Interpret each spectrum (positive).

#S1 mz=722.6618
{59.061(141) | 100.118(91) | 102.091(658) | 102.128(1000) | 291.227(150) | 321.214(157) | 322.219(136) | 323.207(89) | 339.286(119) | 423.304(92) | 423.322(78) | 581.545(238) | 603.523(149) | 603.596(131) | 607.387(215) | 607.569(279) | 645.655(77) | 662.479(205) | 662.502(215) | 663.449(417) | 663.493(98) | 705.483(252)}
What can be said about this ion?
Fragments with one fitting formula: 102.128 C6H16N+, 102.091 C5H12NO+, 59.061 C2H7N2+. It comes off at 484 s.

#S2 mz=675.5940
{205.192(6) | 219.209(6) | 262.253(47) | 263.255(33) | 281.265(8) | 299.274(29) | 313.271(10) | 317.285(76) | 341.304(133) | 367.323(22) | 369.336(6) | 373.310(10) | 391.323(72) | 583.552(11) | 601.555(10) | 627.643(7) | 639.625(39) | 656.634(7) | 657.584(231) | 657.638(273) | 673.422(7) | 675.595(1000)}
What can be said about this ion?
The ion is C43H79O5+. It comes off at 522 s.
Annotated peaks: m/z 299.274 C22H35+ | m/z 317.285 C22H37O+ | m/z 341.304 C21H41O3+ | m/z 391.323 C25H43O3+ | m/z 657.584 C43H77O4+ loss of H2O | m/z 675.595 C43H79O5+ (precursor)

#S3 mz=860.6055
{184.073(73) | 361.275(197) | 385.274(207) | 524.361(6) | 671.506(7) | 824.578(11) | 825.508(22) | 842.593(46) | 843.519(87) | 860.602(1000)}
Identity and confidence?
Best ion formula, uncertain: C46H87NO11P+. It comes off at 286 s.
Structure candidates for C46H87NO11P [M+H]+, most likely first: 9% CCCCCCCCCCCCCCCCCC(=O)OCC(COP(=O)(O)OCC[N+](C)(C)C)OC(=O)CCCCCCC1C(O)CC(=O)C1C=CC(O)CCCCC | 4% CCCCCCCCCCCCCCCCCC(=O)OC(COC(=O)CCCCCCC1C(O)CC(=O)C1C=CC(O)CCCCC)COP(=O)(O)OCC[N+](C)(C)C | 87% not listed
Annotated peaks: m/z 184.073 C5H15NO4P+ | m/z 361.275 C23H37O3+ | m/z 385.274 C25H37O3+ | m/z 824.578 C46H83NO9P+ loss of 2 H2O | m/z 842.593 C46H85NO10P+ loss of H2O | m/z 860.602 C46H87NO11P+ (precursor)

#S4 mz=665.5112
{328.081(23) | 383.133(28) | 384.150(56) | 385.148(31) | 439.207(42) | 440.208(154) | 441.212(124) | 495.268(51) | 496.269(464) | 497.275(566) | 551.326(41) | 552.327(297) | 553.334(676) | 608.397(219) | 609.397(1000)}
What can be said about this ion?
The ion is C41H70NaO5+. This ion alone may not settle the call. It comes off at 458 s.

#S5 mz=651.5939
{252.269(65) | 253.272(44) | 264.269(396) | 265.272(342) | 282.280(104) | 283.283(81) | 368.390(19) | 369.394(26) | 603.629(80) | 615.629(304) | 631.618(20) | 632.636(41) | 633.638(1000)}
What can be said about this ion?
The ion is C41H79O5+. This ion alone may not settle the call. Some main peaks are unassigned, so the spectrum may be mixed. It comes off at 534 s.

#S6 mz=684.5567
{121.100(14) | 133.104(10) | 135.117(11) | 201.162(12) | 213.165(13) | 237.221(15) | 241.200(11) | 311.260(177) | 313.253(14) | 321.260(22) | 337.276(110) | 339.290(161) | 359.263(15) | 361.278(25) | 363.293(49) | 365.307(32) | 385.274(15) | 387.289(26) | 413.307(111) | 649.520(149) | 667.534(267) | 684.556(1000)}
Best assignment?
Best ion formula, uncertain: C43H74NO5+. Class: Glycerolipids. It comes off at 445 s.
Annotated peaks: m/z 135.117 C10H15+ | m/z 213.165 C16H21+ | m/z 237.221 C16H29O+ | m/z 311.260 C22H33N+• | m/z 313.253 C22H33O+ | m/z 337.276 C24H35N+• | m/z 339.290 C21H39O3+ | m/z 363.293 C26H37N+• | m/z 365.307 C26H39N+• | m/z 385.274 C25H37O3+ | m/z 387.289 C25H39O3+ | m/z 413.307 C27H41O3+ | m/z 649.520 C43H69O4+ loss of H2O + NH3 | m/z 684.556 C43H74NO5+ (precursor)

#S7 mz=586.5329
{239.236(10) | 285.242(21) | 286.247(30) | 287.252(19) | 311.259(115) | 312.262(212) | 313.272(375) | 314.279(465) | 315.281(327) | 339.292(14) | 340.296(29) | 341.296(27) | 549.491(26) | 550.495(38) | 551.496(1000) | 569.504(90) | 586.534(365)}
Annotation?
Best ion formula, uncertain: C35H70NO5+. The selected precursor is its M+2 isotope peak. It comes off at 450 s.

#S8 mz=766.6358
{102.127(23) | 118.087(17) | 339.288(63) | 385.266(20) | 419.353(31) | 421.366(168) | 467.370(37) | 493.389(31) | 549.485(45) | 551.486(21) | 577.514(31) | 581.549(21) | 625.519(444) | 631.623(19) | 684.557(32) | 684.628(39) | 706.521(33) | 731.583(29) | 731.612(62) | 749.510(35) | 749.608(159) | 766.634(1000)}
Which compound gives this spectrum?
Best ion formula, uncertain: C49H84NO5+. It comes off at 512 s.
Annotated peaks: m/z 339.288 C21H39O3+ | m/z 419.353 C27H47O3+ | m/z 421.366 C27H49O3+ | m/z 493.389 C30H53O5+ | m/z 581.549 C37H73O4+ | m/z 625.519 C41H69O4+ | m/z 684.557 C43H74NO5+ loss of C6H10 | m/z 684.628 C45H82NO3+ loss of C4H2O2 | m/z 749.608 C49H81O5+ loss of NH3 | m/z 766.634 C49H84NO5+ (precursor)

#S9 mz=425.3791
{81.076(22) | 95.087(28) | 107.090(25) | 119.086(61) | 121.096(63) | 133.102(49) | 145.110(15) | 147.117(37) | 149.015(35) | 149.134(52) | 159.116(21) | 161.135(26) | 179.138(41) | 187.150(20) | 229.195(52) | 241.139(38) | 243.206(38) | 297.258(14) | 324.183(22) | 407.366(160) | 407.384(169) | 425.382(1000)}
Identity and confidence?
Fragments with one fitting formula: 147.117 C11H15+, 119.086 C9H11+. It comes off at 530 s.

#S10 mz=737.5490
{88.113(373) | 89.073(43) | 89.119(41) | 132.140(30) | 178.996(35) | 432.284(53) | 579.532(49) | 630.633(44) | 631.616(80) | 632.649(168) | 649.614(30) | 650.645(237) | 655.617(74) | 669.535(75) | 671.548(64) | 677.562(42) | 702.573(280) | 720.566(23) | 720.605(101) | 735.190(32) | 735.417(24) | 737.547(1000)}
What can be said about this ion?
Best ion formula, uncertain: C45H78KO5+. This ion alone may not settle the call. It comes off at 515 s.

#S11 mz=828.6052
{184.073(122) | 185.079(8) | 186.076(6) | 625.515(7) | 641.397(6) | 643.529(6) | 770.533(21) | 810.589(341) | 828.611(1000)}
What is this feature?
Best ion formula, uncertain: C46H85NO9P+. The selected precursor is its M+2 isotope peak. It comes off at 307 s.

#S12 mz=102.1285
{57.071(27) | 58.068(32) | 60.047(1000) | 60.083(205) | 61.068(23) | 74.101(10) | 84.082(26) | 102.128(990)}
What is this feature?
Best ion formula, uncertain: C6H16N+. It comes off at 447 s.

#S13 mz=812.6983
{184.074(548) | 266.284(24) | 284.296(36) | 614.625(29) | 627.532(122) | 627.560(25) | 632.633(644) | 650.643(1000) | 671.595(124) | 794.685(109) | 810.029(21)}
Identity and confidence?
Neutral losses: H2O to 794.685, C6H10O5 to 650.643, C6H12O6 to 632.633. It comes off at 487 s.

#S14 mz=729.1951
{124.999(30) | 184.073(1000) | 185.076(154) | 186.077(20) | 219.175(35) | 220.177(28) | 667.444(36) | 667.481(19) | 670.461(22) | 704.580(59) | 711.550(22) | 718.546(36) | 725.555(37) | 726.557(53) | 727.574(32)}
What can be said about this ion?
Tentative formulas, best first: C25H37N4O21+, score 0.09. It comes off at 340 s.

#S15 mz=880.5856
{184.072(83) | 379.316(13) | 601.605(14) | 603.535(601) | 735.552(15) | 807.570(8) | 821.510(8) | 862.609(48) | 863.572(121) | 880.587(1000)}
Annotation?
Best ion formula, uncertain: C45H85NO13P+. The selected precursor is its M+2 isotope peak. It comes off at 360 s.

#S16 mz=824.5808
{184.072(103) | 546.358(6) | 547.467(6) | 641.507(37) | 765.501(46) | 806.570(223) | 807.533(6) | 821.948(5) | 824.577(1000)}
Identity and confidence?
A weak lead: PC 36:2;O, C44H84NO9P, [M+Na]+. This ion alone may not settle the call. It comes off at 302 s.
Annotated peaks: m/z 765.501 C41H75NaO9P+ loss of C3H9N | m/z 806.570 C44H82NNaO8P+ loss of H2O | m/z 824.577 C44H84NNaO9P+ (precursor)

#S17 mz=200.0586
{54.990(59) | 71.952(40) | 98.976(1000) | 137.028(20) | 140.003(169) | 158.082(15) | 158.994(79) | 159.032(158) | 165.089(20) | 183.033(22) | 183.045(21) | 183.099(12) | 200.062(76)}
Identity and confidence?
Probably not a sample metabolite as such: calcium adduct ion, CaC7H14NO3+. It comes off at 529 s.

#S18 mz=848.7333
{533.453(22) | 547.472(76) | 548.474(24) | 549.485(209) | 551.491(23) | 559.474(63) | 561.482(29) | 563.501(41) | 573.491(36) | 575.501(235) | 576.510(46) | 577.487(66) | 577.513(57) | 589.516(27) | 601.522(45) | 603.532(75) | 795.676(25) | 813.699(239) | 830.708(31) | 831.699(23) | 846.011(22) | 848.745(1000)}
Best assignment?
Best ion formula, uncertain: C52H98NO7+. It comes off at 536 s.
Annotated peaks: m/z 547.472 C35H63O4+ | m/z 559.474 C36H63O4+ | m/z 563.501 C36H67O4+ | m/z 575.501 C37H67O4+ | m/z 576.510 C37H68O4+• | m/z 601.522 C39H69O4+ | m/z 603.532 C39H71O4+ | m/z 813.699 C52H93O6+ loss of H2O + NH3

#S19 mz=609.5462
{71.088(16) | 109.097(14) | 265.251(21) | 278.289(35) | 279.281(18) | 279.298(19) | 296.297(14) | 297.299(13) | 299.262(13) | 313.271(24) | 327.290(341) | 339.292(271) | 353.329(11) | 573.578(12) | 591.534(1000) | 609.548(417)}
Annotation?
Best ion formula, uncertain: C38H73O5+. A better scan would help confirm this. It comes off at 488 s.
Annotated peaks: m/z 327.290 C20H39O3+ | m/z 591.534 C38H71O4+ loss of H2O | m/z 609.548 C38H73O5+ (precursor)

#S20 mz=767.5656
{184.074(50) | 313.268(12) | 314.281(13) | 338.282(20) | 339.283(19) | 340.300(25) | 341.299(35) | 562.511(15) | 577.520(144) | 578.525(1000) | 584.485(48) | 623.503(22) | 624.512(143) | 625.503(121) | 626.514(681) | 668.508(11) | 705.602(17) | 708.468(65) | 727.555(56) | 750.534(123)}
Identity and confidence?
Best ion formula, uncertain: C40H81NO10P+. The selected precursor is its M+1 isotope peak. It comes off at 362 s.

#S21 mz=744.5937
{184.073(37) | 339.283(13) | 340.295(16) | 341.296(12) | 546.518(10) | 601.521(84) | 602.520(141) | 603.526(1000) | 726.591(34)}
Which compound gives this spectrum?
Tentative formulas, best first: C42H83NO7P+, score 0.40. It comes off at 395 s.

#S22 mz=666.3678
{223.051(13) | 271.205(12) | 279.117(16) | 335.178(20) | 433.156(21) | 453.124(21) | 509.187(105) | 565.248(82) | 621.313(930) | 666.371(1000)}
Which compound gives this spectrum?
Tentative formulas, best first: C35H58NO7P2+, score 0.12; C31H56NO14+, score 0.10. It comes off at 282 s.

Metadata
Source: Homo sapiens
Dose: 200 µM oleate for 24 h
Strain: HuH-7_Lok
Genotype: GCKR knockdown (shRNA)
Material: HuH-7_Lok liver cell line cells
Treatment: BSA-oleate
Medium: delipidated serum DMEM
Data set: Metabolomics Workbench ST000679 - GNPS - Functional genomics study on Non Alcoholic fatty liver disease (NAFLD) - part II
